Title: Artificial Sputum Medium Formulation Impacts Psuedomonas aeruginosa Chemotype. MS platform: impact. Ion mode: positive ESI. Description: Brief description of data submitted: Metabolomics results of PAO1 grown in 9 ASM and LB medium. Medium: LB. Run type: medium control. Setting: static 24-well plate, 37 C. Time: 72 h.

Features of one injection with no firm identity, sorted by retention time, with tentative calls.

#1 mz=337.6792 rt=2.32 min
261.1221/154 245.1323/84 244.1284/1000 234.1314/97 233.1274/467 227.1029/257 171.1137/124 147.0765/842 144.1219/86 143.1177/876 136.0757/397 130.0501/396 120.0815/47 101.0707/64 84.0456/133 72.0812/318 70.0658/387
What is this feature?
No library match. Formula: undetermined. Low-mass fragments fit 130.0501 C5H8NO3+, 101.0707 C4H9N2O+, 72.0812 C4H10N+, 70.0658 C4H8N+.

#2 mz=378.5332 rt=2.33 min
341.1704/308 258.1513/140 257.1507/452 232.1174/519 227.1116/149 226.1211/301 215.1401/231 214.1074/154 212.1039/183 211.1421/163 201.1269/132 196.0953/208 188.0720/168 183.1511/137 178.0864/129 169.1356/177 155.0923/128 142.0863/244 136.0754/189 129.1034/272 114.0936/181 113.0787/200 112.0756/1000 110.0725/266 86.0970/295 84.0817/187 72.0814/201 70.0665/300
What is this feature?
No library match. Formula: undetermined. Low-mass fragments fit 86.0970 C5H12N+, 84.0817 C5H10N+, 72.0814 C4H10N+.

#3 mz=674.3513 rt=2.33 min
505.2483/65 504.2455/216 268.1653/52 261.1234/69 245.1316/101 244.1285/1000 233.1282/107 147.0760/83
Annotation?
Tentatively CC(N)C(=O)NC(C(=O)N1CCCC1C(=O)NC(Cc1ccc(O)cc1)C(=O)N1CCCC1C(=O)NC(CCC(N)=O)C(=O)O)C(C)C or a related isomer (C32H47N7O9, [M+H]+). Estimated probability 0.51.
Annotated peaks: m/z 147.0760 C5H11N2O3+; m/z 233.1282 C13H17N2O2+; m/z 261.1234 C14H17N2O3+; m/z 268.1653 C13H22N3O3+
Chance of each structure for C32H47N7O9 [M+H]+: CC(N)C(=O)NC(C(=O)N1CCCC1C(=O)NC(Cc1ccc(O)cc1)C(=O)N1CCCC1C(=O)NC(CCC(N)=O)C(=O)O)C(C)C, p=51%; none of these, p=49%

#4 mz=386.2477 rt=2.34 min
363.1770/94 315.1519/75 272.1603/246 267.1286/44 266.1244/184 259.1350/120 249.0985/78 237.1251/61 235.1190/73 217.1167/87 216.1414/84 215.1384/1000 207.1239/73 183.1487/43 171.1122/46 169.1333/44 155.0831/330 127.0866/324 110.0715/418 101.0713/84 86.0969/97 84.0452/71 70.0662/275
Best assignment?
C18H33N4O5+; most likely C18H32N4O5 as [M+H]+. No structure assigned. What was isolated is the M+1 isotope of that ion. Estimated probability 0.90.

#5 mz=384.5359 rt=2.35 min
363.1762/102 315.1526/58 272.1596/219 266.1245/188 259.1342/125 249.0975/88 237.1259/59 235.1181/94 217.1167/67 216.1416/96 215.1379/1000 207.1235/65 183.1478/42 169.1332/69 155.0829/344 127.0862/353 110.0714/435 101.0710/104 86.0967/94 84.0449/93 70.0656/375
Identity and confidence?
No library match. Formula: undetermined. Low-mass fragments fit 101.0710 C4H9N2O+, 86.0967 C5H12N+, 84.0449 C4H6NO+, 70.0656 C4H8N+.

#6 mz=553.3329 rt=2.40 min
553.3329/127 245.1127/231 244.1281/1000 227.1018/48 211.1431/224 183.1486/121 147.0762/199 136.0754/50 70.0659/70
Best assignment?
Tentatively CC(C)CC(N)C(=O)N1CCCC1C(=O)NC(C(=O)N1CCCC1C(=O)NC(CCC(N)=O)C(=O)O)C(C)C or a related isomer (C26H44N6O7, [M+H]+). Estimated probability 0.58.
Annotated peaks: m/z 70.0659 C4H8N+; m/z 136.0754 C8H10NO+; m/z 147.0762 C5H11N2O3+; m/z 183.1486 C10H19N2O+; m/z 211.1431 C11H19N2O2+; m/z 244.1281 C10H18N3O4+; m/z 553.3329 C26H45N6O7+ (precursor)
Chance of each structure for C26H44N6O7 [M+H]+: CC(C)CC(N)C(=O)N1CCCC1C(=O)NC(C(=O)N1CCCC1C(=O)NC(CCC(N)=O)C(=O)O)C(C)C, p=58%; CCC(C)C(N)C(=O)N1CCCC1C(=O)NC(C(=O)N1CCCC1C(=O)NC(CCC(N)=O)C(=O)O)C(C)C (in silico), p=5%; none of these, p=37%

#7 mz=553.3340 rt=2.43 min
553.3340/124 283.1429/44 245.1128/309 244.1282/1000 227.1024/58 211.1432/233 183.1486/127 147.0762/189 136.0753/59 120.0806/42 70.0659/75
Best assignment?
Tentatively CC(C)CC(N)C(=O)N1CCCC1C(=O)NC(C(=O)N1CCCC1C(=O)NC(CCC(N)=O)C(=O)O)C(C)C or a related isomer (C26H44N6O7, [M+H]+). Estimated probability 0.58.
Annotated peaks: m/z 70.0659 C4H8N+; m/z 120.0806 C8H10N+; m/z 136.0753 C8H10NO+; m/z 147.0762 C5H11N2O3+; m/z 183.1486 C10H19N2O+; m/z 211.1432 C11H19N2O2+; m/z 244.1282 C10H18N3O4+; m/z 283.1429 C17H19N2O2+; m/z 553.3340 C26H45N6O7+ (precursor)
Chance of each structure for C26H44N6O7 [M+H]+: CC(C)CC(N)C(=O)N1CCCC1C(=O)NC(C(=O)N1CCCC1C(=O)NC(CCC(N)=O)C(=O)O)C(C)C, p=58%; CCC(C)C(N)C(=O)N1CCCC1C(=O)NC(C(=O)N1CCCC1C(=O)NC(CCC(N)=O)C(=O)O)C(C)C (in silico), p=5%; none of these, p=37%

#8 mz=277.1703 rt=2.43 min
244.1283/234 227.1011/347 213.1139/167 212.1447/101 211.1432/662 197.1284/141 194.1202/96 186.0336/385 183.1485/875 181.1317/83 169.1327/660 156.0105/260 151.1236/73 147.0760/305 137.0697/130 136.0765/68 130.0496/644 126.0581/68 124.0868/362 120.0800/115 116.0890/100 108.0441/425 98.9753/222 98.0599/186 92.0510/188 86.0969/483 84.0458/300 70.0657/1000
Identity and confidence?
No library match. Formula: undetermined. Low-mass fragments fit 151.1236 C9H15N2+, 86.0969 C5H12N+, 70.0657 C4H8N+.

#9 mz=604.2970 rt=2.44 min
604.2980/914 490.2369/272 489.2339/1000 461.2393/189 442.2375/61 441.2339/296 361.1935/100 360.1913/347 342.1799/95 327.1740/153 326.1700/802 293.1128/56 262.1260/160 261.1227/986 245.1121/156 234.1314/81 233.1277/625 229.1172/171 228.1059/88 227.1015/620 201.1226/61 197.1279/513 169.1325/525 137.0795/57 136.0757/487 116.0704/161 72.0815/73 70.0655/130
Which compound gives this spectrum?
[M+H]+ of C29H41N5O9; probably beta-casochemotide-1, CC(C)C(NC(=O)C1CCCN1C(=O)C(N)Cc1ccc(O)cc1)C(=O)NC(CCC(=O)O)C(=O)N1CCCC1C(=O)O or a near isomer. Estimated probability 0.74.
Annotated peaks: m/z 70.0655 C4H8N+; m/z 72.0815 C4H10N+; m/z 116.0704 C5H10NO2+; m/z 136.0757 C8H10NO+; m/z 169.1325 C9H17N2O+; m/z 197.1279 C10H17N2O2+; m/z 201.1226 C9H17N2O3+; m/z 227.1015 C10H15N2O4+; m/z 229.1172 C10H17N2O4+; m/z 233.1277 C13H17N2O2+; m/z 245.1121 C10H17N2O5+; m/z 261.1227 C14H17N2O3+; m/z 293.1128 C14H17N2O5+; m/z 326.1700 C15H24N3O5+; m/z 342.1799 C19H24N3O3+; m/z 360.1913 C19H26N3O4+; m/z 489.2339 C24H33N4O7+ (C5H9NO2 lost); m/z 604.2980 C29H42N5O9+ (precursor)
Chance of each structure for C29H41N5O9 [M+H]+: beta-casochemotide-1, CC(C)C(NC(=O)C1CCCN1C(=O)C(N)Cc1ccc(O)cc1)C(=O)NC(CCC(=O)O)C(=O)N1CCCC1C(=O)O, p=74%; none of these, p=26%

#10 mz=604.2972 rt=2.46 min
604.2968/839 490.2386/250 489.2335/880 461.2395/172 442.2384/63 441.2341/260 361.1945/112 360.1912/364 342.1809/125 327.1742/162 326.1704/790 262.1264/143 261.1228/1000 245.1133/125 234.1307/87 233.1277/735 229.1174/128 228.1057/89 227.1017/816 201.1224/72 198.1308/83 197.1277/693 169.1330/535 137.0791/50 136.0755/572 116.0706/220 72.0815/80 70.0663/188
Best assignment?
[M+H]+ of C29H41N5O9; probably beta-casochemotide-1, CC(C)C(NC(=O)C1CCCN1C(=O)C(N)Cc1ccc(O)cc1)C(=O)NC(CCC(=O)O)C(=O)N1CCCC1C(=O)O or a near isomer. Likely class: Polypeptides. Estimated probability 0.74.
Annotated peaks: m/z 70.0663 C4H8N+; m/z 72.0815 C4H10N+; m/z 116.0706 C5H10NO2+; m/z 136.0755 C8H10NO+; m/z 169.1330 C9H17N2O+; m/z 197.1277 C10H17N2O2+; m/z 201.1224 C9H17N2O3+; m/z 227.1017 C10H15N2O4+; m/z 229.1174 C10H17N2O4+; m/z 233.1277 C13H17N2O2+; m/z 245.1133 C10H17N2O5+; m/z 261.1228 C14H17N2O3+; m/z 326.1704 C15H24N3O5+; m/z 342.1809 C19H24N3O3+; m/z 360.1912 C19H26N3O4+; m/z 489.2335 C24H33N4O7+ (C5H9NO2 lost); m/z 604.2968 C29H42N5O9+ (precursor)
Chance of each structure for C29H41N5O9 [M+H]+: beta-casochemotide-1, CC(C)C(NC(=O)C1CCCN1C(=O)C(N)Cc1ccc(O)cc1)C(=O)NC(CCC(=O)O)C(=O)N1CCCC1C(=O)O, p=74%; none of these, p=26%

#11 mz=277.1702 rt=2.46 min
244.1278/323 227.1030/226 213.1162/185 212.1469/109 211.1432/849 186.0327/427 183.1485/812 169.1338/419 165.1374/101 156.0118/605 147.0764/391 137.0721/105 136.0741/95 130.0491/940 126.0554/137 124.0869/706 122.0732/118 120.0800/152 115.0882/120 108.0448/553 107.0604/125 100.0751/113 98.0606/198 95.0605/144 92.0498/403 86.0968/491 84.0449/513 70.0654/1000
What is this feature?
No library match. Formula: undetermined. Low-mass fragments fit 98.0606 C5H8NO+, 95.0605 C5H7N2+, 92.0498 C6H6N+, 86.0968 C5H12N+, 84.0449 C4H6NO+, 70.0654 C4H8N+.

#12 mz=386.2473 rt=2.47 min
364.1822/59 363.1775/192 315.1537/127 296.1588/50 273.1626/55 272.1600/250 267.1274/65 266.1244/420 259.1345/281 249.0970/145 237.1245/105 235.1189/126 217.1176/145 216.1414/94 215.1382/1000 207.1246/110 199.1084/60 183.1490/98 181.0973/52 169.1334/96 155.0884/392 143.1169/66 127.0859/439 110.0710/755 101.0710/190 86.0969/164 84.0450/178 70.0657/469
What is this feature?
Ion formula probably C18H33N4O5+. What was isolated is the M+1 isotope of that ion. Estimated probability 0.71.

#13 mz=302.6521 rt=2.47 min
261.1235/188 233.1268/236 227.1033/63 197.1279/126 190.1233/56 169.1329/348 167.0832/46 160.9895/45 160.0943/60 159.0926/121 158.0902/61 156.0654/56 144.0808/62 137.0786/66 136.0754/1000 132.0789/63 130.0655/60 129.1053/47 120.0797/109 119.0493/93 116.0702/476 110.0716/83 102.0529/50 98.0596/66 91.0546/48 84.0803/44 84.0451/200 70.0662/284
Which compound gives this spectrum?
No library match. Formula: undetermined. Low-mass fragments fit 84.0451 C4H6NO+, 70.0662 C4H8N+.

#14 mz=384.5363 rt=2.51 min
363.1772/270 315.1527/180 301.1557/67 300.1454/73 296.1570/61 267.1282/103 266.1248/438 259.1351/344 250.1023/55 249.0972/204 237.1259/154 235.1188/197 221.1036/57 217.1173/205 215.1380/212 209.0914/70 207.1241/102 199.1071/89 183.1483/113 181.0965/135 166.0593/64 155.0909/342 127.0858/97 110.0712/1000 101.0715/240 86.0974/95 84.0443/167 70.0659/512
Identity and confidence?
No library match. Formula: undetermined. Low-mass fragments fit 101.0715 C4H9N2O+, 86.0974 C5H12N+, 84.0443 C4H6NO+, 70.0659 C4H8N+.

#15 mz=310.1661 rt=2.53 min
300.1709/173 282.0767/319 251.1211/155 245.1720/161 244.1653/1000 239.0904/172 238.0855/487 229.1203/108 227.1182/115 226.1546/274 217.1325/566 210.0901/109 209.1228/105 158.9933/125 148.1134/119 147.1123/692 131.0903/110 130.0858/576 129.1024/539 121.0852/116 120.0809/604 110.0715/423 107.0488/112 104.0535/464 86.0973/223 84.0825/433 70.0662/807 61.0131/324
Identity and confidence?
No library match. Formula: undetermined. Low-mass fragments fit 120.0809 C8H10N+, 86.0973 C5H12N+, 70.0662 C4H8N+.

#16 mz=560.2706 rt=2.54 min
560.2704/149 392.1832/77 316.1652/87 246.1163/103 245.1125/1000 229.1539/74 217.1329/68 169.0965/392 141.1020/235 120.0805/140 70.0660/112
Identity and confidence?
[M+H]+ of C27H37N5O8; probably CC(N)C(=O)N1CCCC1C(=O)NC(Cc1ccccc1)C(=O)N1CCCC1C(=O)NC(CCC(=O)O)C(=O)O or a near isomer. Estimated probability 0.77.
Annotated peaks: m/z 70.0660 C4H8N+; m/z 120.0805 C8H10N+; m/z 141.1020 C7H13N2O+; m/z 169.0965 C8H13N2O2+; m/z 217.1329 C13H17N2O+; m/z 229.1539 C11H21N2O3+; m/z 245.1125 C10H17N2O5+; m/z 316.1652 C17H22N3O3+; m/z 560.2704 C27H38N5O8+ (precursor)
Chance of each structure for C27H37N5O8 [M+H]+: CC(N)C(=O)N1CCCC1C(=O)NC(Cc1ccccc1)C(=O)N1CCCC1C(=O)NC(CCC(=O)O)C(=O)O, p=77%; none of these, p=23%

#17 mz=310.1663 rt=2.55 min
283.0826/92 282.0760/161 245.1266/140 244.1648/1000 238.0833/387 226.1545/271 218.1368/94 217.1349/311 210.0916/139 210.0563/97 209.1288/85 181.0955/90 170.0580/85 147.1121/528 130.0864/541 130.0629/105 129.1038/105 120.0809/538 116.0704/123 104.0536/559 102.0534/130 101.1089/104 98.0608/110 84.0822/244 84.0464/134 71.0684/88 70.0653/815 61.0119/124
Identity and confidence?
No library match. Formula: undetermined. Low-mass fragments fit 120.0809 C8H10N+, 116.0704 C5H10NO2+, 102.0534 C4H8NO2+, 98.0608 C5H8NO+, 70.0653 C4H8N+.

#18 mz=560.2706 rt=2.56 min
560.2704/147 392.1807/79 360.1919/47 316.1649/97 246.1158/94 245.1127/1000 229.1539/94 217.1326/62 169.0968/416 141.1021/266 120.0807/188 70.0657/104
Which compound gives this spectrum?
[M+H]+ of C27H37N5O8; probably CC(N)C(=O)N1CCCC1C(=O)NC(Cc1ccccc1)C(=O)N1CCCC1C(=O)NC(CCC(=O)O)C(=O)O or a near isomer. Estimated probability 0.78.
Annotated peaks: m/z 70.0657 C4H8N+; m/z 120.0807 C8H10N+; m/z 141.1021 C7H13N2O+; m/z 169.0968 C8H13N2O2+; m/z 217.1326 C13H17N2O+; m/z 229.1539 C11H21N2O3+; m/z 245.1127 C10H17N2O5+; m/z 316.1649 C17H22N3O3+; m/z 360.1919 C19H26N3O4+; m/z 392.1807 C19H26N3O6+ (C8H12N2O2 lost); m/z 560.2704 C27H38N5O8+ (precursor)
Chance of each structure for C27H37N5O8 [M+H]+: CC(N)C(=O)N1CCCC1C(=O)NC(Cc1ccccc1)C(=O)N1CCCC1C(=O)NC(CCC(=O)O)C(=O)O, p=78%; none of these, p=22%

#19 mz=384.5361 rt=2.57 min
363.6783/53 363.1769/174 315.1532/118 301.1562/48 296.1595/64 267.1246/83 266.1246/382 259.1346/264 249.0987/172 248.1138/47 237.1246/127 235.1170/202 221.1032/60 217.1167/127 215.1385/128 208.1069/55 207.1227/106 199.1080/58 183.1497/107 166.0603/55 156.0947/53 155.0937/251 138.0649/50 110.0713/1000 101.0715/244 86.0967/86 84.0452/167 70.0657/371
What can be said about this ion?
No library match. Formula: undetermined. Low-mass fragments fit 101.0715 C4H9N2O+, 86.0967 C5H12N+, 84.0452 C4H6NO+, 70.0657 C4H8N+.
